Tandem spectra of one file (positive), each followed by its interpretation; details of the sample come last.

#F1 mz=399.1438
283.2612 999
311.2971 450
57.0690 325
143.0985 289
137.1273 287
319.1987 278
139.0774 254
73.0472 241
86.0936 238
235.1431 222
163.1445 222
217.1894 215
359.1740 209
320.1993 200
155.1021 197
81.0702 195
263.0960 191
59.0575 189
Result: Low-mass fragments fit 81.0702 C6H9+, 57.0690 C4H9+. No formula scored well. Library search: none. Retention time: 590 s.

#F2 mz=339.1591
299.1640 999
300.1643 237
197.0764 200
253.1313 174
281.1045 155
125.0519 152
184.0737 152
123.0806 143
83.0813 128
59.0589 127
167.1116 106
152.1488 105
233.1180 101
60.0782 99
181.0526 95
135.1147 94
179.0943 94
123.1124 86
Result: Best ion formula, uncertain: C21H23O4+. This scan alone may not settle the call. Retention time: 591 s.

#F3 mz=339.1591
299.1617 999
300.1648 348
123.0806 136
119.0888 129
83.0826 124
95.0845 122 C7H11+
323.1492 119
74.0975 110
321.1596 94
172.9537 93
137.0934 93
59.0614 91
109.0996 86
209.0916 83
236.1152 81
121.1026 80
85.0651 79 C5H9O+
139.1046 78
Result: Best ion formula, uncertain: C21H23O4+. Retention time: 595 s.

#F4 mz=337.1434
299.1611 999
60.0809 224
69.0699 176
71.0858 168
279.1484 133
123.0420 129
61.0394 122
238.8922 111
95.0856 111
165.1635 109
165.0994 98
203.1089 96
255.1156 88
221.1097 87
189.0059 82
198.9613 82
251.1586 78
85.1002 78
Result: Low-mass fragments fit 95.0856 C7H11+, 85.1002 C6H13+, 71.0858 C5H11+, 69.0699 C5H9+, 60.0809 C3H10N+. No formula scored well. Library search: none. Retention time: 596 s.

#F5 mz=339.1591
299.1615 999
300.1610 305
301.1470 151
218.9249 119
135.0841 117
163.1429 111
69.0687 105 C5H9+
241.0662 101
168.0616 98
97.0622 98
107.0870 93
223.1377 92
195.0952 91
240.8833 87
253.1356 85
149.0229 84 C8H5O3+
104.1045 80
81.0694 78 C6H9+
Result: Best ion formula, uncertain: C21H23O4+. This scan alone may not settle the call. Retention time: 598 s.

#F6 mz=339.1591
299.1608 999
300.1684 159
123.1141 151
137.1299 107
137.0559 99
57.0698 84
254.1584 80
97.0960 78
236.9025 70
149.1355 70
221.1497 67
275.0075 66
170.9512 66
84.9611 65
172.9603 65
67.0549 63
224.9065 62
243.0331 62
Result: Low-mass fragments fit 67.0549 C5H7+, 57.0698 C4H9+. No formula scored well. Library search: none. Retention time: 602 s.

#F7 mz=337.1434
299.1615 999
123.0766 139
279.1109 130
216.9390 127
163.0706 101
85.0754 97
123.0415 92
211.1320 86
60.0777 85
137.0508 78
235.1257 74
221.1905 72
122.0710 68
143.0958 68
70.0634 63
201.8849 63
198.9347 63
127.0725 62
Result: Low-mass fragments fit 85.0754 C4H9N2+. No formula scored well. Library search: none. Retention time: 603 s.

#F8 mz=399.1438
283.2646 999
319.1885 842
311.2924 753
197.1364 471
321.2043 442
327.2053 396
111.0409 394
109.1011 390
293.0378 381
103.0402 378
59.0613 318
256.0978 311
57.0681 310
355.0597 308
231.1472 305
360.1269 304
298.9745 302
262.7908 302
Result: Low-mass fragments fit 109.1011 C8H13+. No formula scored well. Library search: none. Retention time: 604 s.

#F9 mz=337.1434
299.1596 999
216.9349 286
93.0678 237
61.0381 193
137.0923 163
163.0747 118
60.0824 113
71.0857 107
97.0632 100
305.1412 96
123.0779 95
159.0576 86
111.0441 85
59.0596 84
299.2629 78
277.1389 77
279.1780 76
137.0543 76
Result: Low-mass fragments fit 111.0441 C6H7O2+, 71.0857 C5H11+, 59.0596 C2H7N2+. No formula scored well. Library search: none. Retention time: 606 s.

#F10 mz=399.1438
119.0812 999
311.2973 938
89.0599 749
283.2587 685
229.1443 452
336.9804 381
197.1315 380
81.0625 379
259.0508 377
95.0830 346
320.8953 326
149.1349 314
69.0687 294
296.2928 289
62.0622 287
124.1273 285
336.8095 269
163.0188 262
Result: Low-mass fragments fit 119.0812 C4H11N2O2+, 89.0599 C4H9O2+, 69.0687 C5H9+. No formula scored well. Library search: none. Retention time: 607 s.

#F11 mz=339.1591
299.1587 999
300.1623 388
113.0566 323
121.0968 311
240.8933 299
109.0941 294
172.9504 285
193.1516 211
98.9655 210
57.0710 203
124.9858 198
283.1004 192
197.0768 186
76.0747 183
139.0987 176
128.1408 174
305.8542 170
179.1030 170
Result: Low-mass fragments fit 121.0968 C4H13N2O2+, 76.0747 C3H10NO+. No formula scored well. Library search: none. Retention time: 609 s.

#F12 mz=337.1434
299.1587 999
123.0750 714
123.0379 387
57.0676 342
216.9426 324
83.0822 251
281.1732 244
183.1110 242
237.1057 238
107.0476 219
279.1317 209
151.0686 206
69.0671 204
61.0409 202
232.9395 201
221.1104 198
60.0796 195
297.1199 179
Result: Low-mass fragments fit 60.0796 C3H10N+. No formula scored well. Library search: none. Retention time: 610 s.

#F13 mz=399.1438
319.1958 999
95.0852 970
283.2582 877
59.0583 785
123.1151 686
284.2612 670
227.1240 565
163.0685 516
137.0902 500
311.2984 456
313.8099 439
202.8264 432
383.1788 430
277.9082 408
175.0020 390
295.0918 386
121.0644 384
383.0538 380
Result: Low-mass fragments fit 95.0852 C7H11+. No formula scored well. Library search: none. Retention time: 611 s.

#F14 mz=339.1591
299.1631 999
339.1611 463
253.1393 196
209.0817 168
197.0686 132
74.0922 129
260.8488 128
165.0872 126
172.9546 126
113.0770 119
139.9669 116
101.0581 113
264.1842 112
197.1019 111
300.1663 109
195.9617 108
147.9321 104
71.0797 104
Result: Best ion formula, uncertain: C21H23O4+. Much of the strong signal is not assigned to this ion. Retention time: 612 s.

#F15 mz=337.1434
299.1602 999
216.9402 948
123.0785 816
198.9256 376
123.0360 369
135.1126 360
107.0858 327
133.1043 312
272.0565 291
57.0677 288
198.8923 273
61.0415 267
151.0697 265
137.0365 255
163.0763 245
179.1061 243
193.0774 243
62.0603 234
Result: Low-mass fragments fit 107.0858 C8H11+, 62.0603 C2H8NO+. No formula scored well. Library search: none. Retention time: 613 s.

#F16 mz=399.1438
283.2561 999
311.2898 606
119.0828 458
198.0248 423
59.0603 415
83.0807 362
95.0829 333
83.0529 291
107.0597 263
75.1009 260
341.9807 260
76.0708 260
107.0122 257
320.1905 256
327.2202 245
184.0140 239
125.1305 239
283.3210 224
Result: Best ion formula, uncertain: C22H23O7+. Much of the strong signal is not assigned to this ion. Retention time: 614 s.

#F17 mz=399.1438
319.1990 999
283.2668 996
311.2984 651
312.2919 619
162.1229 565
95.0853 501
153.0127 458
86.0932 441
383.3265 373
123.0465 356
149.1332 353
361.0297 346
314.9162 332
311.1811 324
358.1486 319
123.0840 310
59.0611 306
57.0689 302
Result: Best ion formula, uncertain: C22H23O7+. Much of the strong signal is not assigned to this ion. Retention time: 621 s.

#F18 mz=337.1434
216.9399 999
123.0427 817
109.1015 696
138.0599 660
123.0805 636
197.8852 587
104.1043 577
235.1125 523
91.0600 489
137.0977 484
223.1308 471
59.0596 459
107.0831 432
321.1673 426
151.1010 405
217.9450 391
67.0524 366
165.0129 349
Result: Low-mass fragments fit 109.1015 C8H13+, 59.0596 C2H7N2+. No formula scored well. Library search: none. Retention time: 624 s.

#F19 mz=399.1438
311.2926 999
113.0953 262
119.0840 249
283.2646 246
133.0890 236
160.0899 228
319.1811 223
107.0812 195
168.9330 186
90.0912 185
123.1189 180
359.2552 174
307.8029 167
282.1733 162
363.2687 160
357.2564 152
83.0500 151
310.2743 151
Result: Low-mass fragments fit 107.0812 C3H11N2O2+, 90.0912 C4H12NO+. No formula scored well. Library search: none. Retention time: 625 s.

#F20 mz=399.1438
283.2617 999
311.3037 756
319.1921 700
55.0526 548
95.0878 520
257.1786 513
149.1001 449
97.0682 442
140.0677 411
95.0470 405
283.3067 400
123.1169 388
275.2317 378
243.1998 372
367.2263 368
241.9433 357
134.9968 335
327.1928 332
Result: Low-mass fragments fit 123.1169 C9H15+. No formula scored well. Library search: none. Retention time: 628 s.

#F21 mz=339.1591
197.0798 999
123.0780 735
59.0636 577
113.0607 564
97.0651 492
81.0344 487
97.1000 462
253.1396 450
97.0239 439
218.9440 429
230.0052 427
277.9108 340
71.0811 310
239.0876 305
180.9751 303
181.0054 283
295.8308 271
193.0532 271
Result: Low-mass fragments fit 97.1000 C7H13+, 97.0651 C6H9O+. No formula scored well. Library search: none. Retention time: 630 s.

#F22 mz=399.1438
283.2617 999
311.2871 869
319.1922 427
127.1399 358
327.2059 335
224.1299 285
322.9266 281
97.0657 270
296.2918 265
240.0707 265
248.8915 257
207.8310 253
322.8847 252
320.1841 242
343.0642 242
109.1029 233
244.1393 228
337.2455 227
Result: No formula scored well. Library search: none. Retention time: 632 s.

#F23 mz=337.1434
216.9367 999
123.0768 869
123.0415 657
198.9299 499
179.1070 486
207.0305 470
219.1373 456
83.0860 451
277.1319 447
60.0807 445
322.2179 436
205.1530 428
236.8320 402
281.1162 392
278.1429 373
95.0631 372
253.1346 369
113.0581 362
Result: Low-mass fragments fit 83.0860 C6H11+, 60.0807 C3H10N+. No formula scored well. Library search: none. Retention time: 634 s.

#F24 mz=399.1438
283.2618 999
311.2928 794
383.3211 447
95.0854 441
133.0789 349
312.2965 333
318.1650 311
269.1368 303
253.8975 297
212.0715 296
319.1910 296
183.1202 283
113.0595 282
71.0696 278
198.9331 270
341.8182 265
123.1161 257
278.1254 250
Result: Low-mass fragments fit 123.1161 C9H15+, 95.0854 C7H11+. No formula scored well. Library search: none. Retention time: 635 s.

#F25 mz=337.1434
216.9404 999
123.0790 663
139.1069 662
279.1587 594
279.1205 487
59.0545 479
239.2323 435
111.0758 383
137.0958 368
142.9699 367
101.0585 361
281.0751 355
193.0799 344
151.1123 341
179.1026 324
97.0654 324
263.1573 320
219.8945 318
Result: Low-mass fragments fit 151.1123 C10H15O+, 97.0654 C6H9O+. No formula scored well. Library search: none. Retention time: 638 s.

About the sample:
Source: Homo sapiens
Instrument: 6520 Quadrupole Time-of-Flight LC/MS
Preparation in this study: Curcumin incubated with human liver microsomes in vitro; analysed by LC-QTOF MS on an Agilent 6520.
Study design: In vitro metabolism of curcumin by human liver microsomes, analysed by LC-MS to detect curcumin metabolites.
Treatment: curcumin
Setting: in vitro incubation
Material: human liver microsomes
Dataset: curcumin metabolite by human liver microsomes in vitro
Accession: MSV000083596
